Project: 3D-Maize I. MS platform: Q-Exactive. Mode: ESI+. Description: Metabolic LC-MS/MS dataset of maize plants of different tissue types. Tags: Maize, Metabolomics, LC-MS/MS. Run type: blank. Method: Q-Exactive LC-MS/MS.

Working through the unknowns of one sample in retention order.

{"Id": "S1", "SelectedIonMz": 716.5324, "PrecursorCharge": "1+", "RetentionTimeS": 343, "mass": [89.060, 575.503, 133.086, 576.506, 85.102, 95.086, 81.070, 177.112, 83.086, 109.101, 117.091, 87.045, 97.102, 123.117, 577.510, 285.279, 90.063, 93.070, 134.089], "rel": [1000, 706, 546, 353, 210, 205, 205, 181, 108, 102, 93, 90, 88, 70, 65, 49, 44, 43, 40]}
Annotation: Low-mass fragments fit 109.101 C8H13+, 97.102 C7H13+, 95.086 C7H11+, 89.060 C4H9O2+, 87.045 C4H7O2+, 85.102 C6H13+, 83.086 C6H11+, 81.070 C6H9+. Often a marker: 89.060 (polyethylene glycol unit); isomers are possible. No confident formula. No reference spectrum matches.

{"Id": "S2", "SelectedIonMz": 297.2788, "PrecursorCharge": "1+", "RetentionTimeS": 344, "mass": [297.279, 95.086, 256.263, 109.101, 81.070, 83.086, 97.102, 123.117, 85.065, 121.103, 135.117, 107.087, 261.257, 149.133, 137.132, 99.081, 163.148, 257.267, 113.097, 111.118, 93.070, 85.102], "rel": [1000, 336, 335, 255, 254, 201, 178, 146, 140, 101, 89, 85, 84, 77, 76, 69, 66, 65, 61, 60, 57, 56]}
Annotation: Likely formula C19H36O2 ([M+H]+, ion C19H37O2+). Confidence 0.83.
Peak assignments: 297.279: precursor; 261.257: C19H33+ (2 H2O lost); 163.148: C12H19+; 149.133: C11H17+; 137.132: C10H17+; 135.117: C10H15+; 123.117: C9H15+; 121.103: C9H13+; 113.097: C7H13O+; 111.118: C8H15+; 109.101: C8H13+; 107.087: C8H11+; 99.081: C6H11O+; 97.102: C7H13+; 95.086: C7H11+; 93.070: C7H9+; 85.102: C6H13+; 85.065: C5H9O+; 83.086: C6H11+; 81.070: C6H9+

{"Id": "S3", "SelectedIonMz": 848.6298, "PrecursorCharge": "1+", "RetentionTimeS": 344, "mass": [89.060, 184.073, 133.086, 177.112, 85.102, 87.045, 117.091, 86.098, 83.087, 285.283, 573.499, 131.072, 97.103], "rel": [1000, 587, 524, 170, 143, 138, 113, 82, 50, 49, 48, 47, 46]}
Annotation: Low-mass fragments fit 89.060 C4H9O2+, 87.045 C4H7O2+, 86.098 C5H12N+, 85.102 C6H13+. Often a marker: 89.060 (polyethylene glycol unit); isomers are possible. No confident formula. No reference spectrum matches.

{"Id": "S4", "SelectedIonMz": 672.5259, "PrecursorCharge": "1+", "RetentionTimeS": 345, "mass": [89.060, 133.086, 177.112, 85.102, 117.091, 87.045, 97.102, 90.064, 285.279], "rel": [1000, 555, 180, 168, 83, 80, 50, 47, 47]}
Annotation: Likely formula C34H70O11 ([M+NH4]+, ion C34H74NO11+). Likely class: Organooxygen compounds. Confidence 0.89.
Peak assignments: 285.279: C18H37O2+; 177.112: C8H17O4+; 133.086: C6H13O3+; 117.091: C6H13O2+; 97.102: C7H13+; 89.060: C4H9O2+; 87.045: C4H7O2+; 85.102: C6H13+
Ranked candidates for C34H70O11 [M+NH4]+: CCCCCCCCCCCCCCOCCOCCOCCOCCOCCOCCOCCOCCOCCOCCO, p=0.28; CCCCCCCCCCCCC(C)OCCOCCOCCOCCOCCOCCOCCOCCOCCOCCO (in silico), p=0.05; something else, p=0.67

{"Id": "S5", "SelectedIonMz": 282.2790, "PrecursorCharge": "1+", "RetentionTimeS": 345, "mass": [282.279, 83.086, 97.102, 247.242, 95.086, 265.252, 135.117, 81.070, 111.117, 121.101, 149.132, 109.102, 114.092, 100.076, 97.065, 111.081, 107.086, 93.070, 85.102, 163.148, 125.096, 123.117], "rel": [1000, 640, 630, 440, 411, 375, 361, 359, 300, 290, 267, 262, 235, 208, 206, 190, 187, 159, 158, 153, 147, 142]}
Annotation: Tentatively the lipid FA 18:1 amide (C18H35NO, [M+H]+). Confidence 0.52.
Peak assignments: 282.279: precursor; 265.252: C18H33O+ (NH3 lost); 247.242: C18H31+ (H2O + NH3 lost); 149.132: C11H17+; 135.117: C10H15+; 125.096: C8H13O+; 123.117: C9H15+; 121.101: C9H13+; 114.092: C6H12NO+; 111.117: C8H15+; 111.081: C7H11O+; 109.102: C8H13+; 107.086: C8H11+; 100.076: C5H10NO+; 97.102: C7H13+; 97.065: C6H9O+; 95.086: C7H11+; 93.070: C7H9+; 85.102: C6H13+; 83.086: C6H11+; 81.070: C6H9+

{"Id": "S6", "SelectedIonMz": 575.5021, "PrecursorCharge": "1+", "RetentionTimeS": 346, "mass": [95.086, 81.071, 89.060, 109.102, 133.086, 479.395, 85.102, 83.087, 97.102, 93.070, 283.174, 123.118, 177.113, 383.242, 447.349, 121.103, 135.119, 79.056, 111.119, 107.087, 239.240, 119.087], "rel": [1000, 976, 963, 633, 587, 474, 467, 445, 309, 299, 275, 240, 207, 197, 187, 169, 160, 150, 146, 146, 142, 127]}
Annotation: Best ion formula, uncertain: C37H67O4+. The call may need more than this one scan. Confidence 0.52.
Peak assignments: 447.349: C28H47O4+; 239.240: C16H31O+; 135.119: C10H15+; 123.118: C9H15+; 121.103: C9H13+; 119.087: C9H11+; 111.119: C8H15+; 109.102: C8H13+; 107.087: C8H11+; 97.102: C7H13+; 95.086: C7H11+; 93.070: C7H9+; 85.102: C6H13+; 83.087: C6H11+; 81.071: C6H9+; 79.056: C6H7+

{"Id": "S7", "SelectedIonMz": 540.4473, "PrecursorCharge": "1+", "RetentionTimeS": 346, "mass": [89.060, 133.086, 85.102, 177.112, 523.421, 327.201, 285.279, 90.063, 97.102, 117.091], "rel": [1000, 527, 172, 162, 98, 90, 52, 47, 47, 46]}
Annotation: [M+NH4]+ of C28H58O8; a weak lead is CCCCCCCCCCCCCCOCCOCCOCCOCCOCCOCCOCCO or something close to it. Likely class: Organooxygen compounds. Confidence 0.53.
Peak assignments: 523.421: C28H59O8+ (NH3 lost); 327.201: C14H31O8+; 285.279: C18H37O2+; 117.091: C6H13O2+; 97.102: C7H13+; 85.102: C6H13+
Ranked candidates for C28H58O8 [M+NH4]+: CCCCCCCCCCCCCCOCCOCCOCCOCCOCCOCCOCCO, p=0.53; something else, p=0.47

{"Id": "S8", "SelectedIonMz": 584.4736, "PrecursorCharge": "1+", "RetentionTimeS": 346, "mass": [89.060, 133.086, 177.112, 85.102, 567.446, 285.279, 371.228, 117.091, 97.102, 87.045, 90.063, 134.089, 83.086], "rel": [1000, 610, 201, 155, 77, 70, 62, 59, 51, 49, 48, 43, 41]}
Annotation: [M+NH4]+ of C30H62O9; a weak lead is CCCCCCCCCCCCCCOCCOCCOCCOCCOCCOCCOCCOCCO or something close to it. Likely class: Organooxygen compounds. Confidence 0.65.
Peak assignments: 567.446: C30H63O9+ (NH3 lost); 371.228: C16H35O9+; 285.279: C18H37O2+; 177.112: C8H17O4+; 133.086: C6H13O3+; 117.091: C6H13O2+; 97.102: C7H13+; 89.060: C4H9O2+; 87.045: C4H7O2+; 85.102: C6H13+; 83.086: C6H11+
Ranked candidates for C30H62O9 [M+NH4]+: CCCCCCCCCCCCCCOCCOCCOCCOCCOCCOCCOCCOCCO, p=0.65; something else, p=0.35

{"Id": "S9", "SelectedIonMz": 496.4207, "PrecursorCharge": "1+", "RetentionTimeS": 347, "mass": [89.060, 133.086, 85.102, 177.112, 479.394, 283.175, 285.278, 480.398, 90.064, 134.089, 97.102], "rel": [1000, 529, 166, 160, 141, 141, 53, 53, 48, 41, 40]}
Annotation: [M+NH4]+ of C26H54O7; a weak lead is 3,6,9,12,15,18-Hexaoxadotriacontan-1-ol, CCCCCCCCCCCCCCOCCOCCOCCOCCOCCOCCO or something close to it. Likely class: Organooxygen compounds. Confidence 0.59.
Peak assignments: 479.394: C26H55O7+ (NH3 lost); 283.175: C12H27O7+; 97.102: C7H13+; 85.102: C6H13+
Ranked candidates for C26H54O7 [M+NH4]+: 3,6,9,12,15,18-Hexaoxadotriacontan-1-ol, CCCCCCCCCCCCCCOCCOCCOCCOCCOCCOCCO, p=0.59; something else, p=0.41

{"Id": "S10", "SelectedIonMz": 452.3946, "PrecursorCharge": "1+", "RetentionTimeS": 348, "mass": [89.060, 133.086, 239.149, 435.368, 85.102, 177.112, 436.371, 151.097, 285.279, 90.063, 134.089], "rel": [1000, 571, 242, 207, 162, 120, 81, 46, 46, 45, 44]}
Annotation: [M+NH4]+ of C24H50O6; a weak lead is CCCCCCCCCCCCCCOCCOCCOCCOCCOCCO or something close to it. Likely class: Organooxygen compounds. Confidence 0.55.
Peak assignments: 435.368: C24H51O6+ (NH3 lost); 239.149: C10H23O6+; 151.097: C6H15O4+; 85.102: C6H13+
Ranked candidates for C24H50O6 [M+NH4]+: CCCCCCCCCCCCCCOCCOCCOCCOCCOCCO, p=0.55; something else, p=0.45

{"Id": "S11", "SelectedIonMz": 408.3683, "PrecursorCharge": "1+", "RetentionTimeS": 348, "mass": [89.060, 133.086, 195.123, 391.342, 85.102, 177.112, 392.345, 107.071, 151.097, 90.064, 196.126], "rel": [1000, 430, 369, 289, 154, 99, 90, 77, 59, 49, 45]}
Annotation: [M+NH4]+ of C22H46O5; a weak lead is 2-[2-[2-(2-tetradecoxyethoxy)ethoxy]ethoxy]ethanol, CCCCCCCCCCCCCCOCCOCCOCCOCCO or something close to it. Likely class: Organooxygen compounds. Confidence 0.69.
Peak assignments: 391.342: C22H47O5+ (NH3 lost); 195.123: C8H19O5+; 151.097: C6H15O4+; 107.071: C4H11O3+; 85.102: C6H13+
Ranked candidates for C22H46O5 [M+NH4]+: 2-[2-[2-(2-tetradecoxyethoxy)ethoxy]ethoxy]ethanol, CCCCCCCCCCCCCCOCCOCCOCCOCCO, p=0.69; something else, p=0.31

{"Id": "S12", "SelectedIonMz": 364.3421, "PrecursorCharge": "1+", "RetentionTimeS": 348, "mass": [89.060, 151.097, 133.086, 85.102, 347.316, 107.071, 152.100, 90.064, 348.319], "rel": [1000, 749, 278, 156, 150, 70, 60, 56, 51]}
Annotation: [M+NH4]+ of C20H42O4; a weak lead is 2-[2-(2-tetradecoxyethoxy)ethoxy]ethanol, CCCCCCCCCCCCCCOCCOCCOCCO or something close to it. Likely class: Organooxygen compounds. Confidence 0.61.
Peak assignments: 347.316: C20H43O4+ (NH3 lost); 151.097: C6H15O4+; 107.071: C4H11O3+; 85.102: C6H13+
Ranked candidates for C20H42O4 [M+NH4]+: 2-[2-(2-tetradecoxyethoxy)ethoxy]ethanol, CCCCCCCCCCCCCCOCCOCCOCCO, p=0.61; something else, p=0.39

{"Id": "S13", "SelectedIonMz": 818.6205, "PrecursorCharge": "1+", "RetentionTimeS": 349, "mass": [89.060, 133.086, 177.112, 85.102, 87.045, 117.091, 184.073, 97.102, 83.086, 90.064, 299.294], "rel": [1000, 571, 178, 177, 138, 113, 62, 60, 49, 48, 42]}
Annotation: Likely formula C41H84O14 ([M+NH4]+, ion C41H88NO14+). Confidence 0.83.
Peak assignments: 299.294: C19H39O2+; 177.112: C8H17O4+; 133.086: C6H13O3+; 117.091: C6H13O2+; 97.102: C7H13+; 89.060: C4H9O2+; 87.045: C4H7O2+; 85.102: C6H13+; 83.086: C6H11+
Ranked candidates for C41H84O14 [M+NH4]+: CCCCCCCCCCCCCCCOCCOCCOCCOCCOCCOCCOCCOCCOCCOCCOCCOCCOCCO, p=0.50; something else, p=0.50

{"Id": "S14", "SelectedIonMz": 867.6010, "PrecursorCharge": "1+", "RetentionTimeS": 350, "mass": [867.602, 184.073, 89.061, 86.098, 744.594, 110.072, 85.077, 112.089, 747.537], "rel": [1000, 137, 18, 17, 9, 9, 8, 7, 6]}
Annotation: Low-mass fragments fit 89.061 C4H9O2+, 86.098 C5H12N+, 85.077 C4H9N2+. No confident formula. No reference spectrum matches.

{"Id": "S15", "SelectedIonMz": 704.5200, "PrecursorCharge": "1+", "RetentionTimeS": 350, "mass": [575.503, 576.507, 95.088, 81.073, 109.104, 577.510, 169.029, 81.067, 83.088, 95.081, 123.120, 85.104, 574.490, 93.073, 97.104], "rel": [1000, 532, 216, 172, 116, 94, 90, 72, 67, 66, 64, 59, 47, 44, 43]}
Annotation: [M+NH4]+ of C38H71O8P; probably CCCCCC=CCC=CCCCCCCCC(=O)OC(COC(=O)CCCCCCCCCCCCCCC)COP(=O)(O)OC or a near isomer. Likely class: Glycerophospholipids. Confidence 0.75.
Peak assignments: 575.503: C37H67O4+
Ranked candidates for C38H71O8P [M+NH4]+: CCCCCC=CCC=CCCCCCCCC(=O)OC(COC(=O)CCCCCCCCCCCCCCC)COP(=O)(O)OC, p=0.42; CCCCC=CCC=CCCCCCCCC(=O)OC(COC(=O)CCCCCCCCCCCCCCC)COP(=O)(O)OCC, p=0.05; CCCCCC=CCC=CCCCCCCCC(=O)OC(COC(=O)CCCCCCCCCCCCCC)COP(=O)(O)OCC, p=0.04; CCCCCCC=CCC=CCCCCCCCC(=O)OC(COC(=O)CCCCCCCCCCCCC)COP(=O)(O)OCC, p=0.04; CCCCCCC=CCC=CCCCCCCCC(=O)OC(COC(=O)CCCCCCCCCCCCCC)COP(=O)(O)OC, p=0.04; something else, p=0.41
